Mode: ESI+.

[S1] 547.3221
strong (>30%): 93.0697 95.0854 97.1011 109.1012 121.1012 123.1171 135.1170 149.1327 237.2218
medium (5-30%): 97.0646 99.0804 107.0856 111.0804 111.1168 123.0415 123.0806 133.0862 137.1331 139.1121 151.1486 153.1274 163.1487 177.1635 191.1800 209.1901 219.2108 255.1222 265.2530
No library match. Formula: undetermined. Fragments with one fitting formula: 163.1487 C12H19+, 153.1274 C10H17O+, 151.1486 C11H19+, 149.1327 C11H17+, 139.1121 C9H15O+, 137.1331 C10H17+, 135.1170 C10H15+, 133.0862 C6H13O3+, 123.1171 C9H15+, 123.0806 C8H11O+, 121.1012 C9H13+, 111.1168 C8H15+, 111.0804 C7H11O+, 109.1012 C8H13+, 107.0856 C8H11+, 99.0804 C6H11O+, 97.1011 C7H13+, 97.0646 C6H9O+, 95.0854 C7H11+, 93.0697 C7H9+. It comes off at 13.0 min.

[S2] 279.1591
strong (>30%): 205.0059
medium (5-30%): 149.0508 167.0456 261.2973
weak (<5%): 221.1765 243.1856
Composition C16H23O4+; not identified further. This scan alone may not settle the call. Much of the strong signal is not assigned to this ion. It comes off at 12.8 min.

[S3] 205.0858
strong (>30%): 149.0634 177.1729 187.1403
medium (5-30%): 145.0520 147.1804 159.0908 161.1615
Ion formula probably C12H13O3+. This scan alone may not settle the call. Much of the strong signal is not assigned to this ion. It comes off at 12.9 min.

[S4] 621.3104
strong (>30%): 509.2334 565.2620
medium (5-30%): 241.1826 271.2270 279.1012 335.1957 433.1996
Composition C33H51O7P2+; not identified further. This scan alone may not settle the call. It comes off at 12.6 min.

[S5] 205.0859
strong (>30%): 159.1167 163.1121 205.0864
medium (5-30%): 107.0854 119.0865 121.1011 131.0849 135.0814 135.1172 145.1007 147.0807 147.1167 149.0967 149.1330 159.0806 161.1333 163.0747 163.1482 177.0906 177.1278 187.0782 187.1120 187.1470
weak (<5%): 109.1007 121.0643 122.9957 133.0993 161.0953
Ion formula probably C12H13O3+. This scan alone may not settle the call. It comes off at 12.7 min.

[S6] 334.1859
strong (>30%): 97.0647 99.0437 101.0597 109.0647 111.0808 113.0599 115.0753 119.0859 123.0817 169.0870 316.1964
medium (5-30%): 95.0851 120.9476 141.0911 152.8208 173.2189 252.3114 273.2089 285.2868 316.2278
Likely formula C15H24O7 ([M+NH4]+, ion C15H28NO7+). This scan alone may not settle the call. Estimated probability 0.75. It comes off at 12.9 min.
Peaks:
- 95.0851 = C7H11+
- 97.0647 = C6H9O+
- 99.0437 = C5H7O2+
- 101.0597 = C5H9O2+
- 109.0647 = C7H9O+
- 111.0808 = C7H11O+
- 113.0599 = C6H9O2+
- 115.0753 = C6H11O2+
- 119.0859 = C9H11+
- 141.0911 = C8H13O2+ (C7H15NO5 lost)
- 169.0870 = C9H13O3+ (C6H15NO4 lost)

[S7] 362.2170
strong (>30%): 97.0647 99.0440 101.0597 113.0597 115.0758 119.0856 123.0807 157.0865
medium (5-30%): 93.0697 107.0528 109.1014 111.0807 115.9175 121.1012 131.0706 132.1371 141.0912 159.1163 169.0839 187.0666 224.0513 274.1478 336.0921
Likely formula C17H28O7 ([M+NH4]+, ion C17H32NO7+). Estimated probability 0.77. It comes off at 13.1 min.
Peaks:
- 93.0697 = C7H9+
- 97.0647 = C6H9O+
- 99.0440 = C5H7O2+
- 101.0597 = C5H9O2+
- 109.1014 = C8H13+
- 111.0807 = C7H11O+
- 113.0597 = C6H9O2+
- 115.0758 = C6H11O2+
- 119.0856 = C9H11+
- 121.1012 = C9H13+
- 123.0807 = C8H11O+
- 131.0706 = C6H11O3+
- 141.0912 = C8H13O2+
- 157.0865 = C8H13O3+
- 159.1163 = C12H15+

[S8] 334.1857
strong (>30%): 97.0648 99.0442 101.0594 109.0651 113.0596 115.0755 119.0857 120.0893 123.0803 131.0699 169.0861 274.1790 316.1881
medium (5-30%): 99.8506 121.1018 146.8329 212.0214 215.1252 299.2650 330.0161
Likely formula C15H24O7 ([M+NH4]+, ion C15H28NO7+). This scan alone may not settle the call. Estimated probability 0.75. It comes off at 12.7 min.
Peaks:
- 97.0648 = C6H9O+
- 99.0442 = C5H7O2+
- 101.0594 = C5H9O2+
- 109.0651 = C7H9O+
- 113.0596 = C6H9O2+
- 115.0755 = C6H11O2+
- 119.0857 = C9H11+
- 121.1018 = C9H13+
- 123.0803 = C8H11O+
- 131.0699 = C6H11O3+
- 169.0861 = C9H13O3+ (C6H15NO4 lost)

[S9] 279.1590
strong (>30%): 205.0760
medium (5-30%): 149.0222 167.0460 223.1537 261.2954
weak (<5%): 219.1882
Composition C16H23O4+; not identified further. This scan alone may not settle the call. Much of the strong signal is not assigned to this ion. It comes off at 12.6 min.

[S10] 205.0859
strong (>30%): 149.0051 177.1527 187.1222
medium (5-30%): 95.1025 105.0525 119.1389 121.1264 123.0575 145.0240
Ion formula probably C12H13O3+. This scan alone may not settle the call. Much of the strong signal is not assigned to this ion. It comes off at 12.7 min.

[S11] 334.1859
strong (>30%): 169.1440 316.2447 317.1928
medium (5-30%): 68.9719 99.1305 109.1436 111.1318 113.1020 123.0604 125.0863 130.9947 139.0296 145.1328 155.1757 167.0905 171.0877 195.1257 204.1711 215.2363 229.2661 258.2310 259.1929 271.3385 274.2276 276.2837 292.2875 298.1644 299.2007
Composition C15H28NO7+; not identified further. This scan alone may not settle the call. Much of the strong signal is not assigned to this ion. It comes off at 12.9 min.

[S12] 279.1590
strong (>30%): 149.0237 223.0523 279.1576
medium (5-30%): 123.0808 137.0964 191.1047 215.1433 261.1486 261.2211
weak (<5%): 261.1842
Tentatively Dibutyl phthalate, CCCCOC(=O)c1ccccc1C(=O)OCCCC or a related isomer (C16H22O4, [M+H]+). Estimated probability 0.57. It comes off at 12.6 min.
Chance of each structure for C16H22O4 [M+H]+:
- 57% Dibutyl phthalate, CCCCOC(=O)c1ccccc1C(=O)OCCCC
- 9% Diisobutyl phthalate, CC(C)COC(=O)c1ccccc1C(=O)OCC(C)C
- 4% Octyl hydrogen phthalate, CCCCCCCCOC(=O)c1ccccc1C(=O)O
- 30% something else
Peaks:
- 123.0808 = C8H11O+ (C8H12O3 lost)
- 137.0964 = C9H13O+ (C7H10O3 lost)
- 149.0237 = C8H5O3+ (C8H18O lost)
- 215.1433 = C15H19O+ (CH2O2 + H2O lost)
- 261.1486 = C16H21O3+ (H2O lost)
- 279.1576 = C16H23O4+ precursor

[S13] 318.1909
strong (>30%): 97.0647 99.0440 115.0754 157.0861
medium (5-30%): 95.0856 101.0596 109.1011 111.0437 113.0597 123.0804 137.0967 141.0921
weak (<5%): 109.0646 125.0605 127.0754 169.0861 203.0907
Likely formula C15H24O6 ([M+NH4]+, ion C15H28NO6+). Estimated probability 0.88. It comes off at 12.8 min.
Chance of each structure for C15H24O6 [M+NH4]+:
- 11% CC=COC1C(C2COC(C)(C)O2)OC2OC(C)(C)OC21
- 89% something else
Peaks:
- 95.0856 = C7H11+
- 97.0647 = C6H9O+
- 99.0440 = C5H7O2+
- 101.0596 = C5H9O2+
- 109.0646 = C7H9O+
- 109.1011 = C8H13+
- 111.0437 = C6H7O2+
- 113.0597 = C6H9O2+
- 115.0754 = C6H11O2+
- 123.0804 = C8H11O+ (C7H17NO5 lost)
- 125.0605 = C7H9O2+ (C8H19NO4 lost)
- 127.0754 = C7H11O2+ (C8H17NO4 lost)
- 137.0967 = C9H13O+ (C6H15NO5 lost)
- 141.0921 = C8H13O2+ (C7H15NO4 lost)
- 157.0861 = C8H13O3+ (C7H15NO3 lost)
- 169.0861 = C9H13O3+ (C6H15NO3 lost)
- 203.0907 = C9H15O5+ (C6H13NO lost)

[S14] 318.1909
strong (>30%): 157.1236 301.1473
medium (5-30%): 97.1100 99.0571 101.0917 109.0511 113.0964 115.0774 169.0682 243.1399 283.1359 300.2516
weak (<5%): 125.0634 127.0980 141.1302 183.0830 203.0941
Composition C15H28NO6+; not identified further. This scan alone may not settle the call. Much of the strong signal is not assigned to this ion. It comes off at 12.8 min.

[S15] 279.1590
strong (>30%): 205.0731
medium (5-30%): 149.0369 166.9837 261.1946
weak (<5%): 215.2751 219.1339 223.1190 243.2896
Composition C16H23O4+; not identified further. This scan alone may not settle the call. Much of the strong signal is not assigned to this ion. It comes off at 12.9 min.

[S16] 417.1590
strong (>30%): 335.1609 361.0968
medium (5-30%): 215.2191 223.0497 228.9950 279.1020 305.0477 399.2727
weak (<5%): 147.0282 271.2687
[M+H]+ of C19H30O6P2; best candidate, uncertain: CC(C)(C)c1ccc(OP2OCC3(COP(O)OC3)CO2)c(C(C)(C)C)c1. This scan alone may not settle the call. Estimated probability 0.53. It comes off at 12.9 min.
Chance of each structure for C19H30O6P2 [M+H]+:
- 53% CC(C)(C)c1ccc(OP2OCC3(COP(O)OC3)CO2)c(C(C)(C)C)c1
- 47% something else
Peaks:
- 223.0497 = C4H17O6P2+ (C15H14 lost)
- 279.1020 = C18H15O3+ (CH16O3P2 lost)
- 361.0968 = C15H23O6P2+ (C4H8 lost)

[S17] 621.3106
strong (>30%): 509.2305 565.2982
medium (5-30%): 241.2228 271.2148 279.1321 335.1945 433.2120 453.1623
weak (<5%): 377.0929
Composition C33H51O7P2+; not identified further. This scan alone may not settle the call. Much of the strong signal is not assigned to this ion. It comes off at 12.9 min.

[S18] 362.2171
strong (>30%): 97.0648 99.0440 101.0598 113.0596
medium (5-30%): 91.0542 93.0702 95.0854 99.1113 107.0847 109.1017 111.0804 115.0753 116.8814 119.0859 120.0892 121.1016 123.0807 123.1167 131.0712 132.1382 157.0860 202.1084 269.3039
Likely formula C17H28O7 ([M+NH4]+, ion C17H32NO7+). Estimated probability 0.78. It comes off at 12.7 min.
Peaks:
- 91.0542 = C7H7+
- 93.0702 = C7H9+
- 95.0854 = C7H11+
- 97.0648 = C6H9O+
- 99.0440 = C5H7O2+
- 101.0598 = C5H9O2+
- 107.0847 = C8H11+
- 109.1017 = C8H13+
- 111.0804 = C7H11O+
- 113.0596 = C6H9O2+
- 115.0753 = C6H11O2+
- 119.0859 = C9H11+
- 121.1016 = C9H13+
- 123.0807 = C8H11O+
- 123.1167 = C9H15+
- 131.0712 = C6H11O3+
- 157.0860 = C8H13O3+
- 202.1084 = C9H16NO4+ (C8H16O3 lost)

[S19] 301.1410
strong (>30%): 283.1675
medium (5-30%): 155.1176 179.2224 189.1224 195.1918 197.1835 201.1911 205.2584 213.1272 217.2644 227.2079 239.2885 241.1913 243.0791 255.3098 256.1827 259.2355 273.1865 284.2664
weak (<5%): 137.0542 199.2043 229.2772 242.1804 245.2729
Composition C16H22NaO4+; not identified further. Another ion of the same compound would help confirm this. Much of the strong signal is not assigned to this ion. It comes off at 12.9 min.

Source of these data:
Sample origin: Homo sapiens
MS platform: LTQ Orbitrap Velos
Treatment: Ebola virus infection
Method: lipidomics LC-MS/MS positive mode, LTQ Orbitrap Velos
Extract: chloroform/methanol lipid phase (MPLEx)
Material: hepatocarcinoma cell line cells
Time: 48 h
Study: Hepatocarcinoma cell line Lipidome response to Ebola (GNPS)
